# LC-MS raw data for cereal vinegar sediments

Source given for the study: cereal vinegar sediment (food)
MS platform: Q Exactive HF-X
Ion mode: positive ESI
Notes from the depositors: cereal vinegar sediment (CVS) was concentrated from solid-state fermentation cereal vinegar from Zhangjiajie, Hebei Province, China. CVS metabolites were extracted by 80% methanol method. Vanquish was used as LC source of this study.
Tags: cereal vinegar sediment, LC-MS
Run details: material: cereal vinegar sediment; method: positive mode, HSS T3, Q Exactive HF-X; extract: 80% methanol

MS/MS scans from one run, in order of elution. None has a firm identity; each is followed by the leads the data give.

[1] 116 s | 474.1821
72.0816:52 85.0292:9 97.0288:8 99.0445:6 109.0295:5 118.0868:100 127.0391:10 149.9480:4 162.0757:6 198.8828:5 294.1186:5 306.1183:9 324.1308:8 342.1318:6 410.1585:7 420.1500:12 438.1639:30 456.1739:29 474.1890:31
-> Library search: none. No formula scored well. Mass differences fit H2O to 456.1739, 2 H2O to 438.1639. Fragments with one fitting formula: 118.0868 C5H12NO2+, 109.0295 C6H5O2+, 99.0445 C5H7O2+, 97.0288 C5H5O2+, 85.0292 C4H5O2+, 72.0816 C4H10N+.

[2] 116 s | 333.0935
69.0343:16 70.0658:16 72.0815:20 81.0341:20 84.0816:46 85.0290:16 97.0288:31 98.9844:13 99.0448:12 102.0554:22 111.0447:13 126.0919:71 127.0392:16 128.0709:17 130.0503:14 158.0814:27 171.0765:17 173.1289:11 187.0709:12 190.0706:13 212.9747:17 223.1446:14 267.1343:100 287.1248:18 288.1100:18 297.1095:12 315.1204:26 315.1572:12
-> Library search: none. Ranked ion formulas (unconfirmed): C13H21N2O4S2+ (score 0.36, explains 78%). Fragments with one fitting formula: 130.0503 C5H8NO3+, 128.0709 C6H10NO2+, 127.0392 C6H7O3+, 126.0919 C7H12NO+, 111.0447 C6H7O2+, 102.0554 C4H8NO2+, 99.0448 C5H7O2+, 97.0288 C5H5O2+, 85.0290 C4H5O2+, 84.0816 C5H10N+, 81.0341 C5H5O+, 72.0815 C4H10N+, 70.0658 C4H8N+, 69.0343 C4H5O+.

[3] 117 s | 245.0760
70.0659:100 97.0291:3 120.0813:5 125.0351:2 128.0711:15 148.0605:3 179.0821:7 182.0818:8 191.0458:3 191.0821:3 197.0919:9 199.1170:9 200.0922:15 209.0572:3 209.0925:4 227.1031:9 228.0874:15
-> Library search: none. Ranked ion formulas (unconfirmed): C9H13N2O6+ (score 0.09, explains 60%). Fragments with one fitting formula: 128.0711 C6H10NO2+, 120.0813 C8H10N+, 70.0659 C4H8N+.

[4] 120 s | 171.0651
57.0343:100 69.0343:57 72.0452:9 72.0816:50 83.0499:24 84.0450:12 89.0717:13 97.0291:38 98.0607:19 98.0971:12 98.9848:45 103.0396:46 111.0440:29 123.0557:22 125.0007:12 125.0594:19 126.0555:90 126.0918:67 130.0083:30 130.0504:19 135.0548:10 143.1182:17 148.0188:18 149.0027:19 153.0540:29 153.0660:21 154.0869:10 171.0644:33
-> The ion is C8H11O4+.

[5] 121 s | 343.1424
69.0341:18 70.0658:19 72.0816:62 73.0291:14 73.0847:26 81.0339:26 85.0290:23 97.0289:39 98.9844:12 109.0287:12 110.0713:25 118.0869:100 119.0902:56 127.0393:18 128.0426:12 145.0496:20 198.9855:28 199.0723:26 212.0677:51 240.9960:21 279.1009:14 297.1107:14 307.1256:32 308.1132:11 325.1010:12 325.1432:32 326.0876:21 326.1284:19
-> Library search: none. No formula scored well. Fragments with one fitting formula: 127.0393 C6H7O3+, 118.0869 C5H12NO2+, 110.0713 C5H8N3+, 109.0287 C6H5O2+, 97.0289 C5H5O2+, 85.0290 C4H5O2+, 81.0339 C5H5O+, 73.0291 C3H5O2+, 72.0816 C4H10N+, 70.0658 C4H8N+, 69.0341 C4H5O+.

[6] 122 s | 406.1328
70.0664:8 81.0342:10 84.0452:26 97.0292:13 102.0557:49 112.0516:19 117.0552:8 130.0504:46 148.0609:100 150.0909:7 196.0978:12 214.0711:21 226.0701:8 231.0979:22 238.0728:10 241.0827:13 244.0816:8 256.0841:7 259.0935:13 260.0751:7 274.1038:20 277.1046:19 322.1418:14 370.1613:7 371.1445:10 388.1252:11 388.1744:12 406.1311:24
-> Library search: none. No formula scored well. Mass differences fit H2O to 388.1252. Fragments with one fitting formula: 130.0504 C5H8NO3+, 117.0552 C5H9O3+, 102.0557 C4H8NO2+, 97.0292 C5H5O2+, 84.0452 C4H6NO+, 81.0342 C5H5O+.

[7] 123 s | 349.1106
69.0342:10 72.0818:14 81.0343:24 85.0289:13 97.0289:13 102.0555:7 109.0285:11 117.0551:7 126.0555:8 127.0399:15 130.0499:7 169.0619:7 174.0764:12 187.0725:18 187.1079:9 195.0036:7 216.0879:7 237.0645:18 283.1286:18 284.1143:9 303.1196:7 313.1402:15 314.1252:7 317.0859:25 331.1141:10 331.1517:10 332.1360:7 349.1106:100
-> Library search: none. No formula scored well. Mass differences fit CH4O to 317.0859. Fragments with one fitting formula: 130.0499 C5H8NO3+, 127.0399 C6H7O3+, 126.0555 C6H8NO2+, 117.0551 C5H9O3+, 102.0555 C4H8NO2+, 97.0289 C5H5O2+, 85.0289 C4H5O2+, 81.0343 C5H5O+, 69.0342 C4H5O+.

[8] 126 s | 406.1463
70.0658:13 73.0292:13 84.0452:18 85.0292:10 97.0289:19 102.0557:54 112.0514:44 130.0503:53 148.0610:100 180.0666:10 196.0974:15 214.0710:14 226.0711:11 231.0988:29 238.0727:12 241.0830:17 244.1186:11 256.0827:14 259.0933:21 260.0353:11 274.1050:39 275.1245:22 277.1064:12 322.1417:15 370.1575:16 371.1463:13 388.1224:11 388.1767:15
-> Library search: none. Ranked ion formulas (unconfirmed): C15H24N3O10+ (score 0.17, explains 84%). Mass differences fit C5H8O4 to 274.1050. Fragments with one fitting formula: 130.0503 C5H8NO3+, 112.0514 C4H6N3O+, 102.0557 C4H8NO2+, 97.0289 C5H5O2+, 85.0292 C4H5O2+, 84.0452 C4H6NO+, 73.0292 C3H5O2+, 70.0658 C4H8N+.

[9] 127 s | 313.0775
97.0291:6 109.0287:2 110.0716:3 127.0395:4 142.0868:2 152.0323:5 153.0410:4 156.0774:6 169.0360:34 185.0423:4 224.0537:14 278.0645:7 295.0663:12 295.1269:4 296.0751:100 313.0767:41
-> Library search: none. Ranked ion formulas (unconfirmed): C11H21O6S2+ (score 0.18, explains 70%). Fragments with one fitting formula: 156.0774 C6H10N3O2+, 97.0291 C5H5O2+.

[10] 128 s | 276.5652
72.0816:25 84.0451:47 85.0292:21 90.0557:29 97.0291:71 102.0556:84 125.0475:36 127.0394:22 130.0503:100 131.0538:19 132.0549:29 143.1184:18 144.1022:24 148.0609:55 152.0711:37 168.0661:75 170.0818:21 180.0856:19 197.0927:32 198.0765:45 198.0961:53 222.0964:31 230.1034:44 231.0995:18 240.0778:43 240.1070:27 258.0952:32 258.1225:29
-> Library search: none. No formula scored well. Fragments with one fitting formula: 72.0816 C4H10N+.

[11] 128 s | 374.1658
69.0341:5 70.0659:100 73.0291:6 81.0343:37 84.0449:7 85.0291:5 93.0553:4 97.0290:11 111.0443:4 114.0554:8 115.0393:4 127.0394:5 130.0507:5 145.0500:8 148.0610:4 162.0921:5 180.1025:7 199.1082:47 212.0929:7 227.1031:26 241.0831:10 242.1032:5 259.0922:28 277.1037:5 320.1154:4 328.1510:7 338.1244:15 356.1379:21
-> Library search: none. No formula scored well. Fragments with one fitting formula: 130.0507 C5H8NO3+, 114.0554 C5H8NO2+, 97.0290 C5H5O2+, 85.0291 C4H5O2+, 84.0449 C4H6NO+, 81.0343 C5H5O+, 73.0291 C3H5O2+, 70.0659 C4H8N+, 69.0341 C4H5O+.

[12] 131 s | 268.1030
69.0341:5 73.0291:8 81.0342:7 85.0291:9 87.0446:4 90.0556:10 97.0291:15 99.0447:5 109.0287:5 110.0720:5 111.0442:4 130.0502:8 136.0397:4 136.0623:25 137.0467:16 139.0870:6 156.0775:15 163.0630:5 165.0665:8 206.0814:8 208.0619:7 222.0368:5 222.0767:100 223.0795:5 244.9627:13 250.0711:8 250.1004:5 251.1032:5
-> Best ion formula, uncertain: C9H18NO8+. Another ion of the same compound would help confirm this.

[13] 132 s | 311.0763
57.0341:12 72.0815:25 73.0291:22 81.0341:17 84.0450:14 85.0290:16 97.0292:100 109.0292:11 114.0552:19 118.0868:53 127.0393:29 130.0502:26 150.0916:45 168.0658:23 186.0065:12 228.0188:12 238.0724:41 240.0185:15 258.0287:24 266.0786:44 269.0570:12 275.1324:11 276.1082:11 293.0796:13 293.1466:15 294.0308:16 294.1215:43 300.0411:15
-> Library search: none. No formula scored well. Fragments with one fitting formula: 130.0502 C5H8NO3+, 127.0393 C6H7O3+, 118.0868 C5H12NO2+, 114.0552 C5H8NO2+, 109.0292 C6H5O2+, 97.0292 C5H5O2+, 85.0290 C4H5O2+, 84.0450 C4H6NO+, 81.0341 C5H5O+, 73.0291 C3H5O2+, 72.0815 C4H10N+, 57.0341 C3H5O+.

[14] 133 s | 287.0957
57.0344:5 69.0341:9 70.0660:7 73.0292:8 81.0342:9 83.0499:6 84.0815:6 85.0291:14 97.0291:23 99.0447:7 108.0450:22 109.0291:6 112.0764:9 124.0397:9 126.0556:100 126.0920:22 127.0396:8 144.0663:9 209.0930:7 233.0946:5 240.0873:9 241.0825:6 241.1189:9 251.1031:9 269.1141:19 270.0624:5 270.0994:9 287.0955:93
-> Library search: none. No formula scored well. Fragments with one fitting formula: 127.0396 C6H7O3+, 109.0291 C6H5O2+, 108.0450 C6H6NO+, 99.0447 C5H7O2+, 97.0291 C5H5O2+, 85.0291 C4H5O2+, 84.0815 C5H10N+, 83.0499 C5H7O+, 81.0342 C5H5O+, 73.0292 C3H5O2+, 70.0660 C4H8N+, 69.0341 C4H5O+, 57.0344 C3H5O+.

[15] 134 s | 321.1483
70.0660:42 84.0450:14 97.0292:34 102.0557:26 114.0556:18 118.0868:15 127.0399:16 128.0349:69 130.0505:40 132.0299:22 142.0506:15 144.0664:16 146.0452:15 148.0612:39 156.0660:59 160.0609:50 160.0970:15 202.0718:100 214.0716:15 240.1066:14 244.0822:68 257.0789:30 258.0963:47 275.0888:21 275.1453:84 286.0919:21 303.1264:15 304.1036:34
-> Best ion formula, uncertain: C12H22N3O7+. What was isolated is the M+1 isotope of that ion. Estimated probability 0.73.

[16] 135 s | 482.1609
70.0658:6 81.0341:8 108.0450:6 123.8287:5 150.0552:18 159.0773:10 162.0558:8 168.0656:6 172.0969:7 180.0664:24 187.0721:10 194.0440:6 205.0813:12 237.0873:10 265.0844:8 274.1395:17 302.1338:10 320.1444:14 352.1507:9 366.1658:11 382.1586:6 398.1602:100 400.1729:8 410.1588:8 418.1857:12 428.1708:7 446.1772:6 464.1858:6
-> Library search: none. No formula scored well. Fragments with one fitting formula: 159.0773 C6H11N2O3+, 108.0450 C6H6NO+, 81.0341 C5H5O+, 70.0658 C4H8N+.

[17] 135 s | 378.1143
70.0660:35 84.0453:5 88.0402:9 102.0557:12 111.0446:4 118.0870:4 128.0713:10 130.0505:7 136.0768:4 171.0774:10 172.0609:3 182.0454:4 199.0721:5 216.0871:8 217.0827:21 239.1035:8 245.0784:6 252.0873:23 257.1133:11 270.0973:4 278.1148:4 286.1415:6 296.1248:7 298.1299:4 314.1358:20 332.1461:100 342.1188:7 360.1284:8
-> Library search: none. No formula scored well. Fragments with one fitting formula: 171.0774 C7H11N2O3+, 130.0505 C5H8NO3+, 128.0713 C6H10NO2+, 102.0557 C4H8NO2+, 88.0402 C3H6NO2+, 70.0660 C4H8N+.

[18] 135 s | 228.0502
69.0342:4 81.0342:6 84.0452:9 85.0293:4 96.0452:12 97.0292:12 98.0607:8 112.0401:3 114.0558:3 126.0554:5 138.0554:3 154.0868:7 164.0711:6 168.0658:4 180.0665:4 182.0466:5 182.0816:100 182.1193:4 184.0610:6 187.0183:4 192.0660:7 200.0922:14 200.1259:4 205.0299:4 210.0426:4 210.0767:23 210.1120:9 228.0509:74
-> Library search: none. No formula scored well. Fragments with one fitting formula: 98.0607 C5H8NO+, 97.0292 C5H5O2+, 96.0452 C5H6NO+, 84.0452 C4H6NO+, 81.0342 C5H5O+.

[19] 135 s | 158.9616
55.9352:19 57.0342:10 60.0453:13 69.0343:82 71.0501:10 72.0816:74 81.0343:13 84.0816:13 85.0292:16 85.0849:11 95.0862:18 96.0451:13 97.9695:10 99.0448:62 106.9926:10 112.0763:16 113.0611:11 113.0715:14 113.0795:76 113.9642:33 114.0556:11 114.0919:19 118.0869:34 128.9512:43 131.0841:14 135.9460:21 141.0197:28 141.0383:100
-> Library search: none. No formula scored well. Mass differences fit CH2O to 128.9512.
